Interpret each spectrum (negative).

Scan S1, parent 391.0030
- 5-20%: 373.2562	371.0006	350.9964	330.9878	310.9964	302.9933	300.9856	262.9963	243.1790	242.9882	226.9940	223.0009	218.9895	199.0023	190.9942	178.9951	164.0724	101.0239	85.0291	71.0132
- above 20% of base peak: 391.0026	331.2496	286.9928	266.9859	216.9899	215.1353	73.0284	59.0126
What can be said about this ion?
No confident formula. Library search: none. The spectrum may be mixed. It comes off at 5.9 min. Energy setting: 40.

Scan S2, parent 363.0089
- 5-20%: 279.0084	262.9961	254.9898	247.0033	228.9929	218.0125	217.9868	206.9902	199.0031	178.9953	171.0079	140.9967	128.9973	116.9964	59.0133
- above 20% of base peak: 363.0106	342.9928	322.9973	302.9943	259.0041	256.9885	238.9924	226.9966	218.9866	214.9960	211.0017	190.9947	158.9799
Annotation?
Formula candidates: C10H13N4O5P2S- 0.10. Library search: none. The spectrum may be mixed. It comes off at 5.9 min. Energy setting: 40.

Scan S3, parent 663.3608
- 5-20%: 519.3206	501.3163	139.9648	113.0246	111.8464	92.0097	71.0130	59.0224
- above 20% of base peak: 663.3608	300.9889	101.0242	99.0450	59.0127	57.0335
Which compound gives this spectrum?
No confident formula. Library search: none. It comes off at 5.9 min. Energy setting: 40.

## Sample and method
Sample origin: Triticum aestivum
Instrument: Thermo Q Exactive HF-X Orbitrap
Study design: Two high-quality wheat cultivars with different processing quality were compared by untargeted metabolomics of mature grains. The design compares cultivar ZM7698 with ZM22 (the control), with six replicates each, in positive and negative ionisation modes.
Run details: material: grain; strain: Zhoumai 22; extract: 80% methanol; method: negative polarity, C18; chromatography: Reversed phase; Thermo Hypersil GOLD C18 (100 x 2.1mm, 1.9um)
Dataset: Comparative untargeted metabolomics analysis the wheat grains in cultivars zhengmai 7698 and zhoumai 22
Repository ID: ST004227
